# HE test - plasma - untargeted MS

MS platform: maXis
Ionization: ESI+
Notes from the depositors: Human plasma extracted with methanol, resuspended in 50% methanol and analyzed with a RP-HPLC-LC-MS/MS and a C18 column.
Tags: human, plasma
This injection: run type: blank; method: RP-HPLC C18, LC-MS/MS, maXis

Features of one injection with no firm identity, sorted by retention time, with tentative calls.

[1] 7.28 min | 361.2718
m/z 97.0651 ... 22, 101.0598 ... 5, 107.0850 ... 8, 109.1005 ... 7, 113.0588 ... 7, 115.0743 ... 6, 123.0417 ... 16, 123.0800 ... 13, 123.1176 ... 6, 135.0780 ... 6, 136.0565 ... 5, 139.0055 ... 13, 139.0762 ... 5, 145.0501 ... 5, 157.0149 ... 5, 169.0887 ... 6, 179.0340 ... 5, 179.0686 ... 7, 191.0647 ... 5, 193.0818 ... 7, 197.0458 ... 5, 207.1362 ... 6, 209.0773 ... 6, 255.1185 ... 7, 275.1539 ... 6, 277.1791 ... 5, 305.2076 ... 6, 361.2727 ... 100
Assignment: Low-mass fragments fit 107.0850 C8H11+, 101.0598 C5H9O2+, 97.0651 C6H9O+. No confident formula. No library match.

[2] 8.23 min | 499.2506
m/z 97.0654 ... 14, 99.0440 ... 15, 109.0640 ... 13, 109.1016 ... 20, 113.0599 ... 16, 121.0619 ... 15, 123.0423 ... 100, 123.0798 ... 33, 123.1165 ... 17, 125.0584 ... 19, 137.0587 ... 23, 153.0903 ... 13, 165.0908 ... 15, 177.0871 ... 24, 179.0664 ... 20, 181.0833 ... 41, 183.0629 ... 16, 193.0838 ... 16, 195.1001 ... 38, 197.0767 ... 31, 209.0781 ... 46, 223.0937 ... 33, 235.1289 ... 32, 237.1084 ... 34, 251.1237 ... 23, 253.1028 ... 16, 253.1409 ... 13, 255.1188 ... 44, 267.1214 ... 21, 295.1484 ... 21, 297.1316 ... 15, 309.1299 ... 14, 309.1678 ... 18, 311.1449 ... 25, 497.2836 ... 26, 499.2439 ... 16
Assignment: Low-mass fragments fit 123.1165 C9H15+, 113.0599 C6H9O2+, 109.1016 C8H13+, 99.0440 C5H7O2+. No confident formula. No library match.

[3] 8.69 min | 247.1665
m/z 107.0599 ... 13 C6H7N2+, 109.0645 ... 13, 123.0453 ... 6, 124.0868 ... 100, 125.0883 ... 13, 148.0879 ... 22, 149.0909 ... 5, 163.1087 ... 8, 165.1127 ... 8 C8H13N4+
Assignment: Ion formula probably C12H19N6+. This spectrum alone may not be enough to confirm it.

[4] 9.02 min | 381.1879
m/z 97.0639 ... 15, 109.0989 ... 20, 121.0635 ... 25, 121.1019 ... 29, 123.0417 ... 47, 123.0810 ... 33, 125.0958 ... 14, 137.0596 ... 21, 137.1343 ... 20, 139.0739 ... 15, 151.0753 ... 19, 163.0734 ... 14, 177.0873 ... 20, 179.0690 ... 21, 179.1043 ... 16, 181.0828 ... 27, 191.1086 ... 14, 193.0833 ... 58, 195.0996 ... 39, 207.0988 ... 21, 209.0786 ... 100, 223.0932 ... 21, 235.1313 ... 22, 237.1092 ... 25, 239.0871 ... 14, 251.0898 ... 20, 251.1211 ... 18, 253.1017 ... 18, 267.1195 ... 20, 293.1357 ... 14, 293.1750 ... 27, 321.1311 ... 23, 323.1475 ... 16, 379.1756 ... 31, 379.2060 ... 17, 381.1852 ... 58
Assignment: Low-mass fragments fit 125.0958 C8H13O+. No confident formula. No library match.

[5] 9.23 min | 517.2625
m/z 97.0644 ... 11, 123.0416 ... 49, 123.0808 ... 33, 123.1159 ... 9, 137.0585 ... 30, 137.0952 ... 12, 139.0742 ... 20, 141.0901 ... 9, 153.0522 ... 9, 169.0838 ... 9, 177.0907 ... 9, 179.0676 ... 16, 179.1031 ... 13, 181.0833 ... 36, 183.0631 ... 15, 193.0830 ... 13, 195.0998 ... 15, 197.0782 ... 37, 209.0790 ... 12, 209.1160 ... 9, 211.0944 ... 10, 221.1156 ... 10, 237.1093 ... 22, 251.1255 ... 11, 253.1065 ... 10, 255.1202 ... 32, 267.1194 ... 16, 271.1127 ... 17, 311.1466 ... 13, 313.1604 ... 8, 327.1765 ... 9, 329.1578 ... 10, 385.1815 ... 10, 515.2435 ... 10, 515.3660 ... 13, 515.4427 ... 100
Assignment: Low-mass fragments fit 97.0644 C6H9O+. No confident formula. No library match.

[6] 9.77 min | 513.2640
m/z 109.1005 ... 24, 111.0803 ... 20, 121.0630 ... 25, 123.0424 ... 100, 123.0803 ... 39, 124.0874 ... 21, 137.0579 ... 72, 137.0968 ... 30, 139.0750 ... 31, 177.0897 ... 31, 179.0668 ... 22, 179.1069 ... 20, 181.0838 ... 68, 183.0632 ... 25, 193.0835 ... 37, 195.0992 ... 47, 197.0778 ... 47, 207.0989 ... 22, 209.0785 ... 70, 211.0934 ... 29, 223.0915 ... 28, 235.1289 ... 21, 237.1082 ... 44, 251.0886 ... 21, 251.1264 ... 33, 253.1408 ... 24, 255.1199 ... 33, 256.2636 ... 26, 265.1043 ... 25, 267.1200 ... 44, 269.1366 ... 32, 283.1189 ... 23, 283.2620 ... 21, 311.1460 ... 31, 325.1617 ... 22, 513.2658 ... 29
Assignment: Low-mass fragments fit 111.0803 C7H11O+. No confident formula. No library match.

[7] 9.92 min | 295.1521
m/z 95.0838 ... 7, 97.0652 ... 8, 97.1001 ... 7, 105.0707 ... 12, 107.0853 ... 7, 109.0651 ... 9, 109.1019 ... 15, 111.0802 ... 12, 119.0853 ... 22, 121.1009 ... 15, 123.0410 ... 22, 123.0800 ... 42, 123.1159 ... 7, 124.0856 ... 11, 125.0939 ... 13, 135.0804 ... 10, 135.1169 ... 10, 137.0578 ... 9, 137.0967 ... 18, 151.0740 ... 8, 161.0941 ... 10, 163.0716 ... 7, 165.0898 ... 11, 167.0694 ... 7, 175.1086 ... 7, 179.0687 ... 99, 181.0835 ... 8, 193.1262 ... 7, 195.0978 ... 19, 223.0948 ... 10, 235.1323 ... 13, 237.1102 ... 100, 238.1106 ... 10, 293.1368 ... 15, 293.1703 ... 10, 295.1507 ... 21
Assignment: Low-mass fragments fit 135.1169 C10H15+, 135.0804 C9H11O+, 121.1009 C9H13+, 119.0853 C9H11+, 111.0802 C7H11O+, 109.0651 C7H9O+, 107.0853 C8H11+, 97.0652 C6H9O+. No confident formula. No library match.

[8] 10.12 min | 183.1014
m/z 81.0693 ... 6 C6H9+, 95.0474 ... 8, 95.0849 ... 9 C7H11+, 97.0656 ... 8 C6H9O+, 103.0496 ... 5, 105.0691 ... 5 C8H9+, 108.0626 ... 6, 109.1021 ... 10 C8H13+, 116.9709 ... 19, 122.0696 ... 7, 123.0806 ... 100, 124.0835 ... 11, 125.0584 ... 12, 137.0917 ... 6, 170.1089 ... 5
Assignment: Ion formula probably C10H15O3+. This spectrum alone may not be enough to confirm it.

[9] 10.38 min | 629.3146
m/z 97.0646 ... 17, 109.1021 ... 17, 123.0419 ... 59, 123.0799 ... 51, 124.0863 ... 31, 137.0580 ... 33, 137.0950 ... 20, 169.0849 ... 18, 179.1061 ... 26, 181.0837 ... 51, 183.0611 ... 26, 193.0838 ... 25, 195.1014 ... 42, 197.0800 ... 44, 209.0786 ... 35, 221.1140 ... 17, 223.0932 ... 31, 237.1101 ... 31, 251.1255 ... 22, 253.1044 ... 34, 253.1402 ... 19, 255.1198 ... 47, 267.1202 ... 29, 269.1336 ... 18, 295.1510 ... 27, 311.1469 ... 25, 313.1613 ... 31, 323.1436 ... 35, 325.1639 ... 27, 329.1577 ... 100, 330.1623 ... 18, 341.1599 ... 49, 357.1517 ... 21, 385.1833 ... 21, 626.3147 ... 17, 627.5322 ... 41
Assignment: Low-mass fragments fit 97.0646 C6H9O+. Candidate ion formulas, none certain: C29H50NaO13+ 0.24. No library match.

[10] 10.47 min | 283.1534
m/z 93.0702 ... 15 C7H9+, 95.0858 ... 19 C7H11+, 97.0656 ... 34 C6H9O+, 105.0691 ... 17 C8H9+, 107.0860 ... 19 C8H11+, 109.0643 ... 15 C7H9O+, 109.1027 ... 22, 111.0416 ... 10, 111.0803 ... 13 C7H11O+, 113.0607 ... 18, 119.0850 ... 10 C9H11+, 121.1010 ... 22 C9H13+, 123.0806 ... 100, 123.1175 ... 16 C9H15+, 125.0591 ... 11 C7H9O2+, 133.1021 ... 16 C10H13+, 134.1052 ... 13, 135.0806 ... 13 C9H11O+, 137.0958 ... 30, 141.0908 ... 8 C8H13O2+, 147.0799 ... 21 C10H11O+, 147.1162 ... 16 C11H15+, 149.0956 ... 25 C10H13O+, 159.1149 ... 12, 161.0944 ... 11, 163.1121 ... 20 C11H15O+, 165.0921 ... 9, 169.0859 ... 14 C9H13O3+, 173.0964 ... 9 C12H13O+, 175.1118 ... 12 C12H15O+, 177.1281 ... 10 C12H17O+, 207.1013 ... 13 C12H15O3+, 223.1280 ... 11, 240.2658 ... 9, 281.1341 ... 10, 283.1494 ... 8
Assignment: Likely artemisinin, CC1CCC2C(C)C(=O)OC3OC4(C)CCC1C32OO4 (C15H22O5, [M+H]+).
Ranked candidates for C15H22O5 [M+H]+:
- artemisinin, CC1CCC2C(C)C(=O)OC3OC4(C)CCC1C32OO4, p=0.71
- CC1CCC2CC(=O)OC3(C)OC4(C)CCC1C23OO4, p=0.05
- CC1CCC23OOC(C)(O2)C2OC3(C1)C(C)C(=O)C2C, p=0.04
- CC1COC2OC3(C)CCC4C(C)C(=O)CC1C24OO3, p=0.03
- other, p=0.17

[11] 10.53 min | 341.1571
m/z 93.0693 ... 18 C7H9+, 95.0883 ... 18, 97.0663 ... 22, 107.0857 ... 20 C8H11+, 109.0644 ... 25 C7H9O+, 109.1023 ... 42, 111.0808 ... 37 C7H11O+, 113.0576 ... 13 C4H10NaO2+, 119.0855 ... 17 C9H11+, 121.0627 ... 15, 121.1011 ... 27 C9H13+, 123.0432 ... 20, 123.0808 ... 100, 123.1166 ... 26 C9H15+, 124.0858 ... 17, 125.0963 ... 14 C8H13O+, 135.0827 ... 13, 137.0570 ... 19, 137.0962 ... 53, 139.0765 ... 16, 147.1154 ... 14, 151.1134 ... 18, 151.1478 ... 15 C11H19+, 159.1175 ... 16 C12H15+, 163.1099 ... 15 C9H16NaO+, 169.0869 ... 16 C9H13O3+, 179.1048 ... 16, 183.0632 ... 31, 193.1227 ... 13 C12H17O2+, 205.1217 ... 14 C13H17O2+, 209.0784 ... 71, 210.0785 ... 13, 211.0953 ... 13, 255.1201 ... 25, 339.1426 ... 15, 341.1562 ... 27 C15H26NaO7+ (precursor)
Assignment: Ion formula probably C15H26NaO7+. This spectrum alone may not be enough to confirm it.

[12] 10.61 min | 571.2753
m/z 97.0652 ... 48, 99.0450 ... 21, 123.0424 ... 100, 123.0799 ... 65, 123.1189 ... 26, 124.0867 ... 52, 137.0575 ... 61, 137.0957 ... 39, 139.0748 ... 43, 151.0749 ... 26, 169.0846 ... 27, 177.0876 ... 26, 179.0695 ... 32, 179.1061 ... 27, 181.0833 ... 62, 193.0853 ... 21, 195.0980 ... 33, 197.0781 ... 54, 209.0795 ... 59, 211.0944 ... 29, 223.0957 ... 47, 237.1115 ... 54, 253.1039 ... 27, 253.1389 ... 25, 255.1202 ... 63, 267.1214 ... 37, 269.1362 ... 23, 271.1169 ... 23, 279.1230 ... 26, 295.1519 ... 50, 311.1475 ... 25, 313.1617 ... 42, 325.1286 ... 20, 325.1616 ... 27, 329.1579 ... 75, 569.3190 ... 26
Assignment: Low-mass fragments fit 97.0652 C6H9O+. No confident formula. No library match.

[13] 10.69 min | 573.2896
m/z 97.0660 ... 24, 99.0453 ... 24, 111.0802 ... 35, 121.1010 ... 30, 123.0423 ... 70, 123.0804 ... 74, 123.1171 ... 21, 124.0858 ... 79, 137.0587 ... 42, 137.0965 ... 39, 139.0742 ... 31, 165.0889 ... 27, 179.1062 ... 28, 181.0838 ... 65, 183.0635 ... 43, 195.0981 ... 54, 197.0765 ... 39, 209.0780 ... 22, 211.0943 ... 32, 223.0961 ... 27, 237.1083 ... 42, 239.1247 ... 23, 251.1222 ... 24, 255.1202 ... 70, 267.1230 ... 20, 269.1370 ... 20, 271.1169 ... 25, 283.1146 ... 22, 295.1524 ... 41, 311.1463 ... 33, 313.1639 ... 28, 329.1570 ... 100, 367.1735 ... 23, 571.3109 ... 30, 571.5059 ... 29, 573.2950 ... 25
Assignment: Low-mass fragments fit 123.1171 C9H15+, 121.1010 C9H13+, 111.0802 C7H11O+. No confident formula. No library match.

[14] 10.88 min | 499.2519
m/z 95.0471 ... 13 C4H8NaO+, 97.0660 ... 25, 99.0450 ... 21 C5H7O2+, 109.0649 ... 13 C7H9O+, 113.0599 ... 15 C6H9O2+, 121.0632 ... 14, 123.0407 ... 40, 123.0806 ... 77, 124.0864 ... 100, 125.0959 ... 18 C8H13O+, 137.0558 ... 15, 137.0957 ... 26, 139.0750 ... 25, 165.0901 ... 19 C10H13O2+, 169.0879 ... 21, 177.0890 ... 14, 179.0679 ... 21, 179.1072 ... 27, 181.0836 ... 49, 193.0849 ... 19, 195.0997 ... 42, 197.0774 ... 26, 209.0781 ... 26, 221.1185 ... 18, 223.0943 ... 31, 235.1276 ... 20, 237.1116 ... 37, 237.1467 ... 19 C12H22NaO3+, 239.1260 ... 14 C11H20NaO4+, 251.1276 ... 21, 255.1205 ... 40, 267.1200 ... 15, 295.1524 ... 23, 325.1620 ... 16 C15H26NaO6+, 497.2639 ... 18, 499.2534 ... 29 C23H40NaO10+ (precursor)
Assignment: Ion formula probably C23H40NaO10+.

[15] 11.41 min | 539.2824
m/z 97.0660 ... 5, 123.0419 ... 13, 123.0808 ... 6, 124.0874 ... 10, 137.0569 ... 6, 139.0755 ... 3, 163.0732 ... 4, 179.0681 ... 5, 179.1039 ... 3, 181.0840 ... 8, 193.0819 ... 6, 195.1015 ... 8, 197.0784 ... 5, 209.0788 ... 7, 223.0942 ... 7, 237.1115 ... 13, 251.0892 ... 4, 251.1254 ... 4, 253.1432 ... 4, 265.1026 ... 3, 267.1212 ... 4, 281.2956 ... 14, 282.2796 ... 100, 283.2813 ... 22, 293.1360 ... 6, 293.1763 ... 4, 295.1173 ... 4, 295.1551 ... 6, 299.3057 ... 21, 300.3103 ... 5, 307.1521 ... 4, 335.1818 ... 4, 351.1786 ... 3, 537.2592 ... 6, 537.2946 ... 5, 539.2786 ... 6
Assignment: No confident formula. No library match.
